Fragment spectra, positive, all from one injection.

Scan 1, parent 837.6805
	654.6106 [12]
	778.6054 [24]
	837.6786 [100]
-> [M+Na]+ of SM 42:1;O2, C47H95N2O6P. Elutes at 8.5 min.
Annotated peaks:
- m/z 778.6054 C44H86NNaO6P+ (loss of C3H9N)
- m/z 837.6786 C47H95N2NaO6P+ precursor

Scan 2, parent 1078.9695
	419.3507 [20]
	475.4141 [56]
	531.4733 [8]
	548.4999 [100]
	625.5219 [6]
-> Composition C70H128NO6+; not identified further. This ion alone may not settle the call. Some main peaks are unassigned, so the spectrum may be mixed. Elutes at 8.3 min.

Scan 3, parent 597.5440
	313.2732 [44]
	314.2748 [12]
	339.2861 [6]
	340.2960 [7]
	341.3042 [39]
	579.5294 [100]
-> Composition C37H73O5+; not identified further. This ion alone may not settle the call. Elutes at 8.4 min.

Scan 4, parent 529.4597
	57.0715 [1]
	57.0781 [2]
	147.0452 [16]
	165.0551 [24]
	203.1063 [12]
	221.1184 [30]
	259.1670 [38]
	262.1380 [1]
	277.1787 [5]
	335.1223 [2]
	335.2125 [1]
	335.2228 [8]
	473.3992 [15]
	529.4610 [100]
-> Composition C35H61O3+; not identified further. Elutes at 8.4 min.
Annotated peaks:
- m/z 147.0452 C9H7O2+
- m/z 165.0551 C9H9O3+
- m/z 203.1063 C13H15O2+
- m/z 221.1184 C13H17O3+
- m/z 277.1787 C17H25O3+
- m/z 473.3992 C31H53O3+ (loss of C4H8)
- m/z 529.4610 C35H61O3+ precursor

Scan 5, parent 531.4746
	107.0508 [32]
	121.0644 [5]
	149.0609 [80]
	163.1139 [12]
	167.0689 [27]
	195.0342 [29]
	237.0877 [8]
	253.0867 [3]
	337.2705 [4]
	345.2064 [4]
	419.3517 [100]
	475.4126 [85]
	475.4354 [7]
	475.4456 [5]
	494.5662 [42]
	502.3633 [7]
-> Likely Irganox 1076, CCCCCCCCCCCCCCCCCCOC(=O)CCc1cc(C(C)(C)C)c(O)c(C(C)(C)C)c1 or a close isomer (C35H62O3, [M+H]+). This scan alone may not settle the call. Elutes at 8.3 min.
Ranked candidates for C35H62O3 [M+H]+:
- 0.39 Irganox 1076, CCCCCCCCCCCCCCCCCCOC(=O)CCc1cc(C(C)(C)C)c(O)c(C(C)(C)C)c1
- 0.06 octadecyl 3-(2,6-ditert-butyl-4-hydroxyphenyl)propanoate, CCCCCCCCCCCCCCCCCCOC(=O)CCc1c(C(C)(C)C)cc(O)cc1C(C)(C)C
- 0.55 none of these
Annotated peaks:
- m/z 121.0644 C8H9O+
- m/z 149.0609 C9H9O2+
- m/z 419.3517 C27H47O3+ (loss of C8H16)
- m/z 475.4126 C31H55O3+ (loss of C4H8)

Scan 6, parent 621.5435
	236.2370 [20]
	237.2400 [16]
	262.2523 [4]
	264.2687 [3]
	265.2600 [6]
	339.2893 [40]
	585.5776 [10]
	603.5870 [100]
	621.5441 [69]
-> Best ion formula, uncertain: C39H73O5+. Some main peaks are unassigned, so the spectrum may be mixed. Elutes at 8.1 min.

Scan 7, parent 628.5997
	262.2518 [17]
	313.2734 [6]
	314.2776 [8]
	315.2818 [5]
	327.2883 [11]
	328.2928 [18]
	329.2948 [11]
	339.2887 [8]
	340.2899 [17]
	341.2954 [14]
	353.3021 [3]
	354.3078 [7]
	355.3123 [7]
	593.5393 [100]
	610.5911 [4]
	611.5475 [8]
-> Composition C42H78NO2+; not identified further. This ion alone may not settle the call. Some main peaks are unassigned, so the spectrum may be mixed. Elutes at 8.2 min.

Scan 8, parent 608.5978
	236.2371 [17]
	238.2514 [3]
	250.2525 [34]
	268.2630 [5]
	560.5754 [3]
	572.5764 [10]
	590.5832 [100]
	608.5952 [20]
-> Composition C39H78NO3+; not identified further. Elutes at 8.3 min.

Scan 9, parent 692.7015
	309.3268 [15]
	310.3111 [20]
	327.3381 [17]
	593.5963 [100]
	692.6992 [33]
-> Tentative formulas, best first: C44H90N3O2+, score 0.11. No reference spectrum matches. Elutes at 8.3 min.

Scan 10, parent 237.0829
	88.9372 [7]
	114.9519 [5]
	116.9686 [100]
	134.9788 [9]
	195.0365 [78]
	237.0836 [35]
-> Likely calcium adduct ion: CaC8H21O3S+. Elutes at 8.4 min.

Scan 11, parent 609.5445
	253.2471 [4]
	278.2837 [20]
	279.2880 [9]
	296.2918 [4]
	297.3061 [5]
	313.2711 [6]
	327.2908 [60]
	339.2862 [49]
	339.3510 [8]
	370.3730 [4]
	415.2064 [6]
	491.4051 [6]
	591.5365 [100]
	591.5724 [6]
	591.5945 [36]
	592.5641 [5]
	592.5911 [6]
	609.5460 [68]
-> Best ion formula, uncertain: C38H73O5+. This scan alone may not settle the call. Elutes at 8.2 min.
Annotated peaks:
- m/z 327.2908 C20H39O3+
- m/z 591.5365 C38H71O4+ (loss of H2O)
- m/z 609.5460 C38H73O5+ precursor

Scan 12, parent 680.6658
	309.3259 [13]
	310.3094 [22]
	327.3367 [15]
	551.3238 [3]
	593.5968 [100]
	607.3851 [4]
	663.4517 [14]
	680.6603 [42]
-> Tentative formulas, best first: C42H86N3O3+, score 0.58. The first would be C42H85N3O3 as [M+H]+. Under C42H86N3O3+: fragment formulas: 593.5968 C38H77N2O2+, 327.3367 C20H43N2O+, 310.3094 C20H40NO+, 309.3259 C20H41N2+. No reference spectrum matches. Elutes at 8.3 min.

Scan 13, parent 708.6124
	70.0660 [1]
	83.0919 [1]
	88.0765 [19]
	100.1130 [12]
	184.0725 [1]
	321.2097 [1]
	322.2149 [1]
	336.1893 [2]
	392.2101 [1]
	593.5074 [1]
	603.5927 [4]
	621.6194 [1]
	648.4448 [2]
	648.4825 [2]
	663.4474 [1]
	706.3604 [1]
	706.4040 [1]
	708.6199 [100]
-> Tentative formulas, best first: C43H82NO6+, score 0.53. Under C43H82NO6+: fragments: 621.6194 C41H81O3+, 322.2149 C22H28NO+. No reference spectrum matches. Elutes at 8.1 min.

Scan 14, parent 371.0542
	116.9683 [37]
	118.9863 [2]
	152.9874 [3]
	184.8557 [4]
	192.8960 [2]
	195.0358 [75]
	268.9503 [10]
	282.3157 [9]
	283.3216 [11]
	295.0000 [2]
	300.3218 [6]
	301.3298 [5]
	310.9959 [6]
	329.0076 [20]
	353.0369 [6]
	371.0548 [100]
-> Likely metal adduct ion. Elutes at 8.5 min.

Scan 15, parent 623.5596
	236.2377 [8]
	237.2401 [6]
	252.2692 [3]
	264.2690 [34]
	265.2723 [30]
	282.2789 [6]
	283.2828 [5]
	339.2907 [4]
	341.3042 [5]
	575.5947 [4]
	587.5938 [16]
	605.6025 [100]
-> Best ion formula, uncertain: C39H75O5+. Some main peaks are unassigned, so the spectrum may be mixed. Elutes at 8.5 min.

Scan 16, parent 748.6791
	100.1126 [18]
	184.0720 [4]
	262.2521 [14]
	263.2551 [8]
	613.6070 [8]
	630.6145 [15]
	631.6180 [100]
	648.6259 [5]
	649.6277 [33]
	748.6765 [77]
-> Best ion formula, uncertain: C47H90NO5+. Elutes at 8.6 min.
Annotated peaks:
- m/z 100.1126 C6H14N+
- m/z 262.2521 C18H32N+
- m/z 630.6145 C42H80NO2+ (loss of C5H10O3)
- m/z 631.6180 C46H79+ (loss of CH11NO5)
- m/z 648.6259 C42H82NO3+ (loss of C5H8O2)
- m/z 649.6277 C46H81O+ (loss of CH9NO4)
- m/z 748.6765 C47H90NO5+ precursor

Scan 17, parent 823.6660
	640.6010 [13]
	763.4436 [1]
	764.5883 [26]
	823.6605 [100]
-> Best ion formula, uncertain: C46H93N2NaO6P+. Elutes at 8.2 min.
Annotated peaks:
- m/z 764.5883 C43H84NNaO6P+ (loss of C3H9N)
- m/z 823.6605 C46H93N2NaO6P+ precursor

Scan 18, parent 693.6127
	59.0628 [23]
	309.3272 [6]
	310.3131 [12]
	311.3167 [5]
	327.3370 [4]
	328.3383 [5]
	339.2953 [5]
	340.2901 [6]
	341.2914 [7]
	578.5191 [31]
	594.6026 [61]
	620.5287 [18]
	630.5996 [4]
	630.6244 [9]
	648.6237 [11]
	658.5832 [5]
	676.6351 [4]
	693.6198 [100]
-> Best ion formula, uncertain: C42H81N2O5+. This ion alone may not settle the call. Elutes at 8.4 min.
Annotated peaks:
- m/z 309.3272 C20H41N2+
- m/z 327.3370 C20H43N2O+
- m/z 340.2901 C23H36N2+•
- m/z 620.5287 C38H70NO5+ (loss of C4H11N)
- m/z 693.6198 C42H81N2O5+ precursor

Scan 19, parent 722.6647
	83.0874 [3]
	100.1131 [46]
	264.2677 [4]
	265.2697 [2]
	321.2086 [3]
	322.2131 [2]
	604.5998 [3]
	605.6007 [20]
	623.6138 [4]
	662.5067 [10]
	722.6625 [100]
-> Tentative formulas, best first: C45H88NO5+, score 0.73. Under C45H88NO5+: fragments: 623.6138 C44H79O+, 605.6007 C44H77+, 604.5998 C40H78NO2+, 264.2677 C18H34N+. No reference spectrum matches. Elutes at 8.5 min.

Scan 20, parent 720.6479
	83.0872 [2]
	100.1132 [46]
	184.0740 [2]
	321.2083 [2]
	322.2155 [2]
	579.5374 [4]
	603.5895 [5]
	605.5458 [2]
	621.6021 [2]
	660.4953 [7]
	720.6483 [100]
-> Best ion formula, uncertain: C45H86NO5+. Elutes at 8.1 min.
Ranked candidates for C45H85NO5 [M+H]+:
- 0.25 CCCCCCCCC=CCCCCCCCC(=O)OCC(COCCN(CC)CC)OC(=O)CCCCCCCC=CCCCCCCCC
- 0.75 none of these
Annotated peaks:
- m/z 100.1132 C6H14N+
- m/z 321.2083 C19H29O4+
- m/z 579.5374 C37H71O4+ (loss of C8H15NO)
- m/z 603.5895 C44H75+ (loss of CH11NO5)
- m/z 720.6483 C45H86NO5+ precursor

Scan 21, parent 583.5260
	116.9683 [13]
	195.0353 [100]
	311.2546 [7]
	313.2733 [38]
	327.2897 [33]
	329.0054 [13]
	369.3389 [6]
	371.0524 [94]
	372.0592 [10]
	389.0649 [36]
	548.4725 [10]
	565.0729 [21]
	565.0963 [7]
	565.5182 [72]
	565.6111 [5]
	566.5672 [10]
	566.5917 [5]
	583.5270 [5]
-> Best ion formula, uncertain: C36H71O5+. Some main peaks are unassigned, so the spectrum may be mixed. Elutes at 8.1 min.

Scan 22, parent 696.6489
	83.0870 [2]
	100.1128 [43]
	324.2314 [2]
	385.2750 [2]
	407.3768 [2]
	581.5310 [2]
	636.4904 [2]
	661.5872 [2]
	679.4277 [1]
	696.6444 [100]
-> Low-mass fragments fit 100.1128 C6H14N+. Tentative formulas, best first: C43H86NO5+, score 0.53. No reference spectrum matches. Elutes at 8.4 min.

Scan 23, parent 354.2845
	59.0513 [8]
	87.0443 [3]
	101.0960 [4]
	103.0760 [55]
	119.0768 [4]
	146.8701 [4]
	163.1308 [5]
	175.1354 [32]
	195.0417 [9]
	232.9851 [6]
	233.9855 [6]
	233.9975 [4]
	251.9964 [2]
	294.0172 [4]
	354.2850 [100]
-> Low-mass fragments fit 103.0760 C5H11O2+, 87.0443 C4H7O2+. No confident formula. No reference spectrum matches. Elutes at 8.4 min.

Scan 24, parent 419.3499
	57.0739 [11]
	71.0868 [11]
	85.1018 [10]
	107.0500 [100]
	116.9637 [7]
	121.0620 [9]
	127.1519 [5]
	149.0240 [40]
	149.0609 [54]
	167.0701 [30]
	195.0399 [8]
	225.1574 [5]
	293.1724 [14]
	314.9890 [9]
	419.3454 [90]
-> Low-mass fragments fit 107.0500 C7H7O+, 85.1018 C6H13+, 71.0868 C5H11+. No confident formula. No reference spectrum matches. Elutes at 8.2 min.

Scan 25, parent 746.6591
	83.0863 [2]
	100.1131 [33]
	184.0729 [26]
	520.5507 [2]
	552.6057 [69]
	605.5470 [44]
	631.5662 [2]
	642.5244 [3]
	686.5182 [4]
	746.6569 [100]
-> Low-mass fragments fit 100.1131 C6H14N+. Tentative formulas, best first: C47H88NO5+, score 0.11. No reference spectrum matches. Elutes at 8.4 min.

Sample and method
Source: Homo sapiens
Method: positive mode QTOF
Material: cultured liver cells
Strain: HepG2
Project: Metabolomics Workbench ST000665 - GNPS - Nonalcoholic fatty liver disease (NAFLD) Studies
